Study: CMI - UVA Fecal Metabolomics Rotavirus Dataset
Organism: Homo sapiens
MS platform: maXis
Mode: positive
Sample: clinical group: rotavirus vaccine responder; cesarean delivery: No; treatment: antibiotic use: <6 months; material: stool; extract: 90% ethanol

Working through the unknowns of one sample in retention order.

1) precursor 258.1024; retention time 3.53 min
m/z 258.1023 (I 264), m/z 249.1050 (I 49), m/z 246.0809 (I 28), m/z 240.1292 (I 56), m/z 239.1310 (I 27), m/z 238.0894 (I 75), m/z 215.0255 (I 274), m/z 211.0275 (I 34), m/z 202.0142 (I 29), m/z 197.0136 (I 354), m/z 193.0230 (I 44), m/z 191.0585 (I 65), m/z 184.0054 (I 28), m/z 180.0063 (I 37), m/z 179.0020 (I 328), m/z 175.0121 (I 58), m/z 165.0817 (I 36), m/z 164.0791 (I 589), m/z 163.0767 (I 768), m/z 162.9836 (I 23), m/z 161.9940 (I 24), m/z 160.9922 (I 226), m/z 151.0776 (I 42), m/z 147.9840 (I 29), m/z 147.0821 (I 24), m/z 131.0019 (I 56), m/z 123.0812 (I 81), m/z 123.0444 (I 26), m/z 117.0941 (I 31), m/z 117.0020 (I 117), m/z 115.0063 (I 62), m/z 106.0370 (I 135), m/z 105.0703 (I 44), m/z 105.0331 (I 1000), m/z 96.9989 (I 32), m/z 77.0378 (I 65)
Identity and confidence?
Reads as calcium adduct ion (CaC10H20NO4+).

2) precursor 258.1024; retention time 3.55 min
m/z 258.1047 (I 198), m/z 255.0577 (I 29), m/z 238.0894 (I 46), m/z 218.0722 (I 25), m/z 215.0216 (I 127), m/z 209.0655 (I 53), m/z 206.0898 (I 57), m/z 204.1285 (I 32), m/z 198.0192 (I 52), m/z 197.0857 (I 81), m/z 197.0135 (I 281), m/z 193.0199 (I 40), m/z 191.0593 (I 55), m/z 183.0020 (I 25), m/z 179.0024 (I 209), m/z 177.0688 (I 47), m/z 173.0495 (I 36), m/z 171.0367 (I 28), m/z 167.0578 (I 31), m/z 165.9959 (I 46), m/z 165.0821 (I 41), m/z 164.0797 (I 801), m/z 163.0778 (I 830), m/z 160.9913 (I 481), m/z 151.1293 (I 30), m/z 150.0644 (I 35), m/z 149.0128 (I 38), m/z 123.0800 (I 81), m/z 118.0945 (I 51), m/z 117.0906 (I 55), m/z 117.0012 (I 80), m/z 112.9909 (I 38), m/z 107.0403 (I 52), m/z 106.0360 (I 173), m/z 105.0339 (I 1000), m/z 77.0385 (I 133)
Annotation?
Reads as calcium adduct ion (CaC10H20NO4+).

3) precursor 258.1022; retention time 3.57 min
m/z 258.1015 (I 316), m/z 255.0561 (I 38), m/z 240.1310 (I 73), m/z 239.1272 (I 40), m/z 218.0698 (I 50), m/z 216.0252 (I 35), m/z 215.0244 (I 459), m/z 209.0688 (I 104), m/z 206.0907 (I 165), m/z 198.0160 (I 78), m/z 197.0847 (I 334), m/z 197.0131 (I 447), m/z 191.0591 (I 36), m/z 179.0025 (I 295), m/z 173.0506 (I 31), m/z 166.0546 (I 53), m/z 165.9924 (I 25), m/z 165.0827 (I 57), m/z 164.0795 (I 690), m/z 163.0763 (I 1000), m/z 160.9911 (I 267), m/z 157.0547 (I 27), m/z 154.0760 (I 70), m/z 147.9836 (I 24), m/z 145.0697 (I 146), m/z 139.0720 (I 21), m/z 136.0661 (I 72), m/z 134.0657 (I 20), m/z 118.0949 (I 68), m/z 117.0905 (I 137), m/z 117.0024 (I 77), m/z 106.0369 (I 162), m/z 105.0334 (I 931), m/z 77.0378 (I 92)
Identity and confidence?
Reads as calcium adduct ion (CaC10H20NO4+).

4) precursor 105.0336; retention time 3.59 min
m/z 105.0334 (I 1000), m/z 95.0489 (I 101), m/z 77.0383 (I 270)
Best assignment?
C7H5O+; most likely C7H4O as [M+H]+. No structure assigned. A better scan would help confirm this.
Ranked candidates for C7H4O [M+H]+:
  bicyclo[3.1.0]hexa-1,3,5-triene-2-carbaldehyde, O=Cc1ccc2cc1-2 (20%)
  bicyclo[2.2.1]hepta-1(6),3,5-trien-2-one, O=C1C=C2C=C=C1C2 (6%)
  bicyclo[3.2.0]hepta-1,4,6-trien-3-one, O=c1cc2ccc-2c1 (5%)
  not listed (69%)

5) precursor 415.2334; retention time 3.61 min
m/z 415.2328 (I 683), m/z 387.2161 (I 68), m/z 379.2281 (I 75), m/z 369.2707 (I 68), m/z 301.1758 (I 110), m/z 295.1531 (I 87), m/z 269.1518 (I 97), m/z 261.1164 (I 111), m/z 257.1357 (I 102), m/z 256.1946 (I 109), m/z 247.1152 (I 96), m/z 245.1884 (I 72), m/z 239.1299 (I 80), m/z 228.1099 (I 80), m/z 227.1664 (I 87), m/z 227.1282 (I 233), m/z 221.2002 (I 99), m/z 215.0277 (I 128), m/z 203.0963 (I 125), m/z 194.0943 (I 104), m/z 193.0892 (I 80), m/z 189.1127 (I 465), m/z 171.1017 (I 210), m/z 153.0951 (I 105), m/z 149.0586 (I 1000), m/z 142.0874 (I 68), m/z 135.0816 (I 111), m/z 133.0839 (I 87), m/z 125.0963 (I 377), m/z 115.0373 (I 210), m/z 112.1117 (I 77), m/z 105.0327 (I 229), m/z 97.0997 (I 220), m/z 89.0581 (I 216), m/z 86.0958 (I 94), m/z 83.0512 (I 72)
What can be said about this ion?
The ion is C21H35O8+. A better scan would help confirm this.

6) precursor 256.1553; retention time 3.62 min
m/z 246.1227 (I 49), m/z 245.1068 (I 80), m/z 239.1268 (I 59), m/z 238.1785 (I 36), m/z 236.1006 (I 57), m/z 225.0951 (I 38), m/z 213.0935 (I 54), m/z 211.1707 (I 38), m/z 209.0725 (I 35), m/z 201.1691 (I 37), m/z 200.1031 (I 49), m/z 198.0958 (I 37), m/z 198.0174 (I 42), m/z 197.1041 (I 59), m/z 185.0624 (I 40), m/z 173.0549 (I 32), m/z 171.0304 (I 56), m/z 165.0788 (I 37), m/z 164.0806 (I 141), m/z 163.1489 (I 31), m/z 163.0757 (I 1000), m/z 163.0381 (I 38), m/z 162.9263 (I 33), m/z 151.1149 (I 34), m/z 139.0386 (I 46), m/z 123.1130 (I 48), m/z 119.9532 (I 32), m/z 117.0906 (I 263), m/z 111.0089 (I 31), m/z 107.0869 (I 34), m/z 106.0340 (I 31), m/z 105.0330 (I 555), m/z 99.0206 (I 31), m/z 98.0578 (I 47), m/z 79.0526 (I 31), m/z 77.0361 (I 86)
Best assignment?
Main product ions: 163.0757 C10H11O2+, 105.0330 C7H5O+. Tentative composition C13H22NO4+.

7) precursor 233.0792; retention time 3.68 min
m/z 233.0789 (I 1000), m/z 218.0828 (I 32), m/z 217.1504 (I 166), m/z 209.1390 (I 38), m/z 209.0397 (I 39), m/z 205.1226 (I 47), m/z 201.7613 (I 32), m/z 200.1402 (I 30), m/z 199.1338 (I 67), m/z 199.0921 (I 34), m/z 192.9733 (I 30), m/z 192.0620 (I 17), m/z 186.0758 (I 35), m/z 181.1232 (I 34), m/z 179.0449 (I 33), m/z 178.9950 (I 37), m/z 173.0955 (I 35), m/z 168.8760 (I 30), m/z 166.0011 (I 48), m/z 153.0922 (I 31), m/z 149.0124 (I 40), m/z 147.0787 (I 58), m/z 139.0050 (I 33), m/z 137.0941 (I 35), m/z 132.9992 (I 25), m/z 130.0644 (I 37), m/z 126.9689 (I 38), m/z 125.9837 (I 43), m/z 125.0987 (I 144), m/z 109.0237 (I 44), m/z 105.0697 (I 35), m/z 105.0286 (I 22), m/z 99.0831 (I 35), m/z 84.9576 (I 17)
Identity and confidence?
Tentative composition C11H14NaO4+. A better scan would help confirm this.

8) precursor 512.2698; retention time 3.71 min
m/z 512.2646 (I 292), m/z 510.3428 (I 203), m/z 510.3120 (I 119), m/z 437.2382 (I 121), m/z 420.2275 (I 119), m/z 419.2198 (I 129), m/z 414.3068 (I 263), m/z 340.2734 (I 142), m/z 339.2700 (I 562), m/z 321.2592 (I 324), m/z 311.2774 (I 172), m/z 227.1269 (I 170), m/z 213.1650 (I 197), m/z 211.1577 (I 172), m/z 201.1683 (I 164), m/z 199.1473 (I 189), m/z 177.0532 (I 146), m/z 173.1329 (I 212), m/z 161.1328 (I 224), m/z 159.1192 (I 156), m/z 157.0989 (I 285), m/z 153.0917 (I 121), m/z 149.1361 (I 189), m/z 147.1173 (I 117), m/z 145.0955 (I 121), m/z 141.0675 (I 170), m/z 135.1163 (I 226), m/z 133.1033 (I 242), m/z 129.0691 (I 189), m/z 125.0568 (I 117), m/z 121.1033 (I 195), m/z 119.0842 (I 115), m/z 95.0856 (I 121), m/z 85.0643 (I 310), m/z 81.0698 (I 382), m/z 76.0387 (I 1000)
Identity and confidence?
Assigned ions: 339.2700 C24H35O+, 321.2592 C24H33+, 81.0698 C6H9+, 76.0387 C2H6NO2+. Tentative composition C26H42NO7S+. Class: Steroids and steroid derivatives.

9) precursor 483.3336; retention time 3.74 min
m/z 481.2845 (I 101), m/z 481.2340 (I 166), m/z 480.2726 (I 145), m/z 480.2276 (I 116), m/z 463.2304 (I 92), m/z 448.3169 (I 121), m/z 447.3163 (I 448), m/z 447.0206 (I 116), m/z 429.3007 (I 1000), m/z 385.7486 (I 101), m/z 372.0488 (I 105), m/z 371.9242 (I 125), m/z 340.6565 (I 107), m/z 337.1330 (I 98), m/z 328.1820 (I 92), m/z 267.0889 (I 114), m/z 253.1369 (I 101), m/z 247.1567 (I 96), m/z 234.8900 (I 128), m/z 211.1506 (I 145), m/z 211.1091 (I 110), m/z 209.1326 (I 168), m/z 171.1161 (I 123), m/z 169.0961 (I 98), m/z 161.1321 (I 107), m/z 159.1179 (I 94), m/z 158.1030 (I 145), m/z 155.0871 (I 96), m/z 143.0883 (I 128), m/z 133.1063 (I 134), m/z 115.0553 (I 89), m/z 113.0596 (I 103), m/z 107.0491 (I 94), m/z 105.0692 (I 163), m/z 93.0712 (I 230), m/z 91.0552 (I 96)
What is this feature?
Main product ions: 429.3007 C27H41O4+, 209.1326 C16H17+, 171.1161 C13H15+, 161.1321 C12H17+, 113.0596 C6H9O2+, 105.0692 C8H9+. Tentative composition C27H47O7+.

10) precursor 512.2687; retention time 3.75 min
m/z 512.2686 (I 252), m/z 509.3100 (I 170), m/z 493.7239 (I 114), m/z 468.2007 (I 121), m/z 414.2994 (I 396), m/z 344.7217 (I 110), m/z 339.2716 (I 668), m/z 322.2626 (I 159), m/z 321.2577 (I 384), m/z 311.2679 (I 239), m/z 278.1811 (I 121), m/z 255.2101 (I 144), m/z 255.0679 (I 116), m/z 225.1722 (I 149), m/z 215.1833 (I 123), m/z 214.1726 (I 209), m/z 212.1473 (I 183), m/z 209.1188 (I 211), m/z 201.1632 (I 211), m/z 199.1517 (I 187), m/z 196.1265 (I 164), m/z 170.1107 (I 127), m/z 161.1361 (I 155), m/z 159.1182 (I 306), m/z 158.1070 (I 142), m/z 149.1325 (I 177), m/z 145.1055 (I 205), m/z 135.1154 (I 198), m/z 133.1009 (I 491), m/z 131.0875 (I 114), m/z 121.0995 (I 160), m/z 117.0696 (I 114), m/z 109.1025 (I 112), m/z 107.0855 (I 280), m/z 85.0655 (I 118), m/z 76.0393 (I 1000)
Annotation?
Fragments: 414.2994 C26H40NO3+, 339.2716 C21H39OS+, 133.1009 C10H13+, 76.0393 C2H6NO2+. Tentative composition C26H42NO7S+.

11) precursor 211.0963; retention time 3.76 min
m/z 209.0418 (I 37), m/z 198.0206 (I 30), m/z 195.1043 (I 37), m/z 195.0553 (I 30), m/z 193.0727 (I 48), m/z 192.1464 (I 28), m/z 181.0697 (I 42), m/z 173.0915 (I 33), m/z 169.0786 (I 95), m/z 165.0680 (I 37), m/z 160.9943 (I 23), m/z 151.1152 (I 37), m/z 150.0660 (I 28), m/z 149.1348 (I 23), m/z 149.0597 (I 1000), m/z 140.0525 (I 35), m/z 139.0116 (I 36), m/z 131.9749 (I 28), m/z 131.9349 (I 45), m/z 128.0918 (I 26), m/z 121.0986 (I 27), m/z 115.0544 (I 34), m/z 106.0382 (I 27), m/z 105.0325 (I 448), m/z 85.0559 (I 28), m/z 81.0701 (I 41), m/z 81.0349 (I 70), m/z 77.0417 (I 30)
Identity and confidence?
[M+H]+ of C11H14O4, probably 2-(2-Hydroxyethoxy)ethyl benzoate, O=C(OCCOCCO)c1ccccc1. A better scan would help confirm this.
Ranked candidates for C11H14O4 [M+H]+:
  2-(2-Hydroxyethoxy)ethyl benzoate, O=C(OCCOCCO)c1ccccc1 (77%)
  not listed (23%)

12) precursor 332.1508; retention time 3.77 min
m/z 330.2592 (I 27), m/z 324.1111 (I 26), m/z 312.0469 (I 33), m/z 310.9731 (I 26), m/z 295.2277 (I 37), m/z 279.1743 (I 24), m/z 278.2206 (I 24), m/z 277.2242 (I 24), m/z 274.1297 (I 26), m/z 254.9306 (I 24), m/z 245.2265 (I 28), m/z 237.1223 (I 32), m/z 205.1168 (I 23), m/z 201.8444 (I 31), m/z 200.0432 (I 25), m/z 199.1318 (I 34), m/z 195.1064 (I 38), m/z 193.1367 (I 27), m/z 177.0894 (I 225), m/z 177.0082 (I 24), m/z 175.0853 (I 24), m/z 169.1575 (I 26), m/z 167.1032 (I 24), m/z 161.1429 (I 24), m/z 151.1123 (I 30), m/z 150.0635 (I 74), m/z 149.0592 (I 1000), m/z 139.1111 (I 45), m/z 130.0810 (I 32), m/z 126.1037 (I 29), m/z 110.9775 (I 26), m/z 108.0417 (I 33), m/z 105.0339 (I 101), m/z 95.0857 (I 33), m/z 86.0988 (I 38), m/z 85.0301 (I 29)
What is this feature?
Peaks explained: 149.0592 C9H9O2+, 105.0339 C7H5O+. Tentative composition C18H22NO5+.

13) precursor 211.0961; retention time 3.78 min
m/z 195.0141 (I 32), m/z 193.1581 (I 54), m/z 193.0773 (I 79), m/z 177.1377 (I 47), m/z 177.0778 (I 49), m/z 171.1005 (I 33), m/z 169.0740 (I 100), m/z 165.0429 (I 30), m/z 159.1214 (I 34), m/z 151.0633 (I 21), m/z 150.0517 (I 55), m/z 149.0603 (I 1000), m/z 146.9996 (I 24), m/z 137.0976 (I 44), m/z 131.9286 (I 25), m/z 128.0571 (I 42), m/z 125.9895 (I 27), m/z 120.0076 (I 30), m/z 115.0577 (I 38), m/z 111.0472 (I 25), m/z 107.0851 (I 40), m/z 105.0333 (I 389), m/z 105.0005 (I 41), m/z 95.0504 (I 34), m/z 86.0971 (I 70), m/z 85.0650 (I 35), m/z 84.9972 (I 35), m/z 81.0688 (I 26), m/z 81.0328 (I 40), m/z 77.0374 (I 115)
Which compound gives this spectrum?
[M+H]+ of C11H14O4; best candidate, uncertain: 2-(2-Hydroxyethoxy)ethyl benzoate, O=C(OCCOCCO)c1ccccc1. Class: Benzene and substituted derivatives. A better scan would help confirm this.
Ranked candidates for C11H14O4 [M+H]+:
  2-(2-Hydroxyethoxy)ethyl benzoate, O=C(OCCOCCO)c1ccccc1 (68%)
  not listed (32%)

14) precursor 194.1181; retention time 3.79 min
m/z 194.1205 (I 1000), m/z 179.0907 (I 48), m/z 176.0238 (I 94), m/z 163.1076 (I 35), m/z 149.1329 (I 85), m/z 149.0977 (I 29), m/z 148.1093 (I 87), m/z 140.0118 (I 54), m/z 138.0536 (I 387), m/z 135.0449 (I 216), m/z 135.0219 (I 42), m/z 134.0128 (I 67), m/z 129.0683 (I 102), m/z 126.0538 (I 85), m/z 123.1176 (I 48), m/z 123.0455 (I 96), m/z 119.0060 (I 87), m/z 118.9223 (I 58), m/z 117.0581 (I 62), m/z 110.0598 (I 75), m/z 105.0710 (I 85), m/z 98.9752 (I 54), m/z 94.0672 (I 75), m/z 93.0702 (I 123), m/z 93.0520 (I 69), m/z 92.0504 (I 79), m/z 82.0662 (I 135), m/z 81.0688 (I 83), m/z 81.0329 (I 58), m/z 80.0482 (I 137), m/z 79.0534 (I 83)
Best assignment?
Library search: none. No formula scored well. Losses from the precursor: C3H9N to 135.0449. By mass alone: 123.1176 C9H15+, 93.0702 C7H9+, 92.0504 C6H6N+.

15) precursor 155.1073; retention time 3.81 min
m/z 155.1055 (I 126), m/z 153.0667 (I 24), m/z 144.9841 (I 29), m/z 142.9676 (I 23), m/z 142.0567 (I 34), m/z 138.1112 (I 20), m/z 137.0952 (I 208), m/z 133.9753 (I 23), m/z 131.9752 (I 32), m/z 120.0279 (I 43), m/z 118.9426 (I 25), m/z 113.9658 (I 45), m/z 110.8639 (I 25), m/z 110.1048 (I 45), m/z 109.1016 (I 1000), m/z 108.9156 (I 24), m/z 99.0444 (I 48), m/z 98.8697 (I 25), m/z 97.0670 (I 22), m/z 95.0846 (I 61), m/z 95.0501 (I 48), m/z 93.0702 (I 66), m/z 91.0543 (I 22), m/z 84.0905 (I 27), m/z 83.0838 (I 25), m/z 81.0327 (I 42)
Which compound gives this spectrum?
C9H15O2+; most likely C9H14O2 as [M+H]+. No structure assigned. A better scan would help confirm this.

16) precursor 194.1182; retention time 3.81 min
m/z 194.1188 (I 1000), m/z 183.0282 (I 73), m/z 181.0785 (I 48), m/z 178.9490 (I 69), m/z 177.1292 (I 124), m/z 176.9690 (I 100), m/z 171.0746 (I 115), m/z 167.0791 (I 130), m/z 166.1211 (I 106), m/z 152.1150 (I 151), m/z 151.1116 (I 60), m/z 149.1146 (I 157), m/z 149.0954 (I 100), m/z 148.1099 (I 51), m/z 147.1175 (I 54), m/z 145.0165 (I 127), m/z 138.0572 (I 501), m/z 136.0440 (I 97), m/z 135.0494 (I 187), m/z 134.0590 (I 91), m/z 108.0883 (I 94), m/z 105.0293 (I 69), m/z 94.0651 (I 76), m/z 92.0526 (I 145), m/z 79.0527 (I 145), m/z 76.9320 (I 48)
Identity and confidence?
Main product ions: 151.1116 C10H15O+, 149.0954 C10H13O+, 94.0651 C6H8N+. C11H16NO2+; most likely C11H15NO2 as [M+H]+. No structure assigned. Some main peaks are unassigned, so the spectrum may be mixed.
